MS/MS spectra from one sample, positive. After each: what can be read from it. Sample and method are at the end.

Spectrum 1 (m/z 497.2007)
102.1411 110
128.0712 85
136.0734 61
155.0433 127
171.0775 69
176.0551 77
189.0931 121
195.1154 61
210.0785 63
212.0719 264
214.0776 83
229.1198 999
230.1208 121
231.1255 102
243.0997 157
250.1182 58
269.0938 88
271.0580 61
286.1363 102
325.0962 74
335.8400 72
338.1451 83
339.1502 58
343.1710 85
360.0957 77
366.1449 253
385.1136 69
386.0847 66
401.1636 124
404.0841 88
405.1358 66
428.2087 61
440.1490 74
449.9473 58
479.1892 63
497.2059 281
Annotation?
Ranked ion formulas (unconfirmed): C23H28F3N4O5+ 0.15. Small ions: 128.0712 C6H10NO2+. Retention 1.9 min.

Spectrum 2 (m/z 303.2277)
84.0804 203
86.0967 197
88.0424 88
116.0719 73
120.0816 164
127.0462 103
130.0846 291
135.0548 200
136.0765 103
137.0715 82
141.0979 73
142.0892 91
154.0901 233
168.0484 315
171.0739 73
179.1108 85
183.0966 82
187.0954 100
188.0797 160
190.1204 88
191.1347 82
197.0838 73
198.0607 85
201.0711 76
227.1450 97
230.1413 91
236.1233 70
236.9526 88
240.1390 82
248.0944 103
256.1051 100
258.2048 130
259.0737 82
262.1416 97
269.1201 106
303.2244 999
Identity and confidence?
Small ions: 86.0967 C5H12N+, 84.0804 C5H10N+. Often a marker: 86.0967 (leucine or isoleucine immonium), 84.0804 (lysine or pipecolate immonium); isomers are possible. Retention 2.5 min.

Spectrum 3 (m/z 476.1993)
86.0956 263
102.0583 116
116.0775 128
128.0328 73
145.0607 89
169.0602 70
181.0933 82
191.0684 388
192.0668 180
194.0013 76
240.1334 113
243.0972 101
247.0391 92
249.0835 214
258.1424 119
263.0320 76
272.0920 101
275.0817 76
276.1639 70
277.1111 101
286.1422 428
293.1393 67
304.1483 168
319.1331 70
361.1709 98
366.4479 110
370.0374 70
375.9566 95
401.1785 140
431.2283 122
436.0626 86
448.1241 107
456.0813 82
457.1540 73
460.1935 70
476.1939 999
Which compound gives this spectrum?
Small ions: 169.0602 C7H9N2O3+, 145.0607 C5H9N2O3+, 86.0956 C5H12N+. Often a marker: 86.0956 (leucine or isoleucine immonium); isomers are possible. Retention 2.0 min.

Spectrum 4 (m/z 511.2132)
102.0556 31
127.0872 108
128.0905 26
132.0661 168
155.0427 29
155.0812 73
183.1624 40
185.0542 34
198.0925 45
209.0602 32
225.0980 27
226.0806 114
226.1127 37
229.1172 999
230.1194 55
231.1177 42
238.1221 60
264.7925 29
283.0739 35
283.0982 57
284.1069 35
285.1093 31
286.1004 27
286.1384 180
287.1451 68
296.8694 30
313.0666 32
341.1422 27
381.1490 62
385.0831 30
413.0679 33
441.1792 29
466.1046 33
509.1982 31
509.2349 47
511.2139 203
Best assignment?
Small ions: 132.0661 C5H10NO3+, 127.0872 C6H11N2O+. Retention 2.0 min.

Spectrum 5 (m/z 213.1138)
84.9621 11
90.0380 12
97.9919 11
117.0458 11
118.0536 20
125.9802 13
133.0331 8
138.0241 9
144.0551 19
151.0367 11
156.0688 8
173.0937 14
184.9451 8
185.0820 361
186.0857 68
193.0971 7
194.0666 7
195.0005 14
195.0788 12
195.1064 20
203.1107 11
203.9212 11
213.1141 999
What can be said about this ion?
Ranked ion formulas (unconfirmed): C12H13N4+ 0.73. Top candidate: [M+H]+ of C12H12N4. Assuming C12H13N4+: main product ions: 185.0820 C10H9N4+, 144.0551 C8H6N3+. Losses from the precursor: C2H4 to 185.0820. Retention 2.5 min.

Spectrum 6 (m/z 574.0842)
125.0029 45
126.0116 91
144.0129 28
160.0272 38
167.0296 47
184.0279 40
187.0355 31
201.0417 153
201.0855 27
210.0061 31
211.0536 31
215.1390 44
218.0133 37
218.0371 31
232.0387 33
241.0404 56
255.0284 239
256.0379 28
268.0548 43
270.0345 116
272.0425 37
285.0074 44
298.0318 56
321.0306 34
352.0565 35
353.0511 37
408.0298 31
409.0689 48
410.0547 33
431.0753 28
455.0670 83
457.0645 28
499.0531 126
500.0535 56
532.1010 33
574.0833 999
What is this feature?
Losses from the precursor: C2H5NO2 to 499.0531. Retention 2.4 min.

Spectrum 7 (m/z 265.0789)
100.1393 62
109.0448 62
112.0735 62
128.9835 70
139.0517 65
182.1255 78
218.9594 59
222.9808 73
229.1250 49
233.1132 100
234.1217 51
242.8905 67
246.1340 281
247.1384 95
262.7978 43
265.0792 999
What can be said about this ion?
Ion formula probably C10H14N2NaO5+. This scan alone may not settle the call. Retention 0.8 min.

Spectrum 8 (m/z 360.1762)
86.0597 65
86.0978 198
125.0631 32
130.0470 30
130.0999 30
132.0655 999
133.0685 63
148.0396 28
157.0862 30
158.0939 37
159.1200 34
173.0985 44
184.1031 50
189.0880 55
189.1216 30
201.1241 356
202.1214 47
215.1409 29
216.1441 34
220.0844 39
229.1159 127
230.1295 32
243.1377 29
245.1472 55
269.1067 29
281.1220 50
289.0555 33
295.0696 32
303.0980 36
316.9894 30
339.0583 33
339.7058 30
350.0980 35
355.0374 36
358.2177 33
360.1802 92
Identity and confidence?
Small ions: 132.0655 C5H10NO3+, 86.0597 C4H8NO+. Retention 2.2 min.

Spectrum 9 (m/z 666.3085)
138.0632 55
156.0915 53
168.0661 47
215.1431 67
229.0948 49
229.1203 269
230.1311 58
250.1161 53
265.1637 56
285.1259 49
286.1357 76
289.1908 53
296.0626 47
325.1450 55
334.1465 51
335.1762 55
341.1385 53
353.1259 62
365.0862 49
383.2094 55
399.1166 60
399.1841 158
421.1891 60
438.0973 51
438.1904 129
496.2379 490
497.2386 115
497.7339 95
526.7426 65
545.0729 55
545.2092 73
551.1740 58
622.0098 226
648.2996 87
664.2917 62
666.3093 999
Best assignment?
Losses from the precursor: H2O to 648.2996. Small ions: 168.0661 C8H10NO3+. Retention 2.2 min.

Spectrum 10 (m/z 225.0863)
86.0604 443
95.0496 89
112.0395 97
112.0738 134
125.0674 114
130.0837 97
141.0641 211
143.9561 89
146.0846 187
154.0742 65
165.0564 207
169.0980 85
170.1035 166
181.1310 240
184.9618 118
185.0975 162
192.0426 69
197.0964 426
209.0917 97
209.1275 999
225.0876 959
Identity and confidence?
Ion formula probably C10H13N2O4+. Much of the strong signal is not assigned to this ion. Retention 0.8 min.

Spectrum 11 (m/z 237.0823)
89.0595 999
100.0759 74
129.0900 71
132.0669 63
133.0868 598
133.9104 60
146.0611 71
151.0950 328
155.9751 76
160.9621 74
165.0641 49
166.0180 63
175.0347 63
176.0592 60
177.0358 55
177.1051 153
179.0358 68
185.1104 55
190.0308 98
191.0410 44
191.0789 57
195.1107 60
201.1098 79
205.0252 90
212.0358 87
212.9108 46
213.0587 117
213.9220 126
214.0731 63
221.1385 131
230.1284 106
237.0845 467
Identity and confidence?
No confident match or formula. Retention 2.3 min.

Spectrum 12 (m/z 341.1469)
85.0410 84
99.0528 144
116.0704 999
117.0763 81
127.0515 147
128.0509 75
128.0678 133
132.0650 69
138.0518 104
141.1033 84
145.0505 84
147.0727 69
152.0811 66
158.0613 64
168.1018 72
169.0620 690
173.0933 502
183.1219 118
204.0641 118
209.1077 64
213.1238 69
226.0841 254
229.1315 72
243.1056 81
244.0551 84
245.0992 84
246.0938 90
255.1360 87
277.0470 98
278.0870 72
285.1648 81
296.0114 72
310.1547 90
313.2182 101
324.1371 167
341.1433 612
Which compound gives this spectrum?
Small ions: 152.0811 C7H10N3O+, 132.0650 C5H10NO3+, 116.0704 C5H10NO2+. Retention 2.0 min.

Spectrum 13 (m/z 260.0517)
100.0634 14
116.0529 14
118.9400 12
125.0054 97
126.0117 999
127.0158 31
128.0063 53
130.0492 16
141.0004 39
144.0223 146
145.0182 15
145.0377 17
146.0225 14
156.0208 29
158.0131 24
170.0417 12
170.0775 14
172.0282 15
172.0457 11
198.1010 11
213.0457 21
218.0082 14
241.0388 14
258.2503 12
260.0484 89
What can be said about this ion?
Ranked ion formulas (unconfirmed): C9H14N3O2S2+ 0.15. Retention 1.2 min.

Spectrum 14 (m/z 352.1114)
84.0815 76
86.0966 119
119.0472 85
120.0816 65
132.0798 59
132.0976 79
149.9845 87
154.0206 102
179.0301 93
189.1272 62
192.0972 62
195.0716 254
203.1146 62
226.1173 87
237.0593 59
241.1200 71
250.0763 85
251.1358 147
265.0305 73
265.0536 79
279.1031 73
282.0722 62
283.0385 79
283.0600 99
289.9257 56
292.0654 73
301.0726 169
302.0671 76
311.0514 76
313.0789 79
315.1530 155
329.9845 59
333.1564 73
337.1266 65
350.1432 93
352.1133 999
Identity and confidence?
Ion formula C13H19N3NaO7+; adduct and structure open. Another ion of the same compound would help confirm this. Retention 1.9 min.

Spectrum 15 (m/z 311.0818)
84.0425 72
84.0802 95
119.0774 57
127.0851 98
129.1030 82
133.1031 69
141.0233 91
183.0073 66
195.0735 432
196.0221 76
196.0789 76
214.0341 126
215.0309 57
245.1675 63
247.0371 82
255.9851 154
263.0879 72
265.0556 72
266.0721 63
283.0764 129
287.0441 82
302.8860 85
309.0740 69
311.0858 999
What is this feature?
Small ions: 129.1030 C6H13N2O+, 84.0802 C5H10N+. Often a marker: 84.0802 (lysine or pipecolate immonium); isomers are possible. Retention 1.8 min.

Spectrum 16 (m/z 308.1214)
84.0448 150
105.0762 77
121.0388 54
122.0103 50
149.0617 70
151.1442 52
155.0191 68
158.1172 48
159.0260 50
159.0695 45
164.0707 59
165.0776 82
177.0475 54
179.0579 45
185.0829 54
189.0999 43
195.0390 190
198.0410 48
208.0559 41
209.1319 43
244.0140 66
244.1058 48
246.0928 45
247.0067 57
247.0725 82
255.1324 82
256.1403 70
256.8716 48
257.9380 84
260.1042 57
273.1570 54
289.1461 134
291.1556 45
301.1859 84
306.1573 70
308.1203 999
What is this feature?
Ion formula C12H19N3NaO5+; adduct and structure open. Another ion of the same compound would help confirm this. Retention 2.4 min.

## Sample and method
Source: Homo sapiens
MS platform: maXis
Study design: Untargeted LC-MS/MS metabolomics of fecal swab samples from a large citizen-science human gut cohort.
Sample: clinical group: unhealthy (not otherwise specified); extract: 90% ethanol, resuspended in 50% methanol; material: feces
Study: AmericanGut3K dataset
Repository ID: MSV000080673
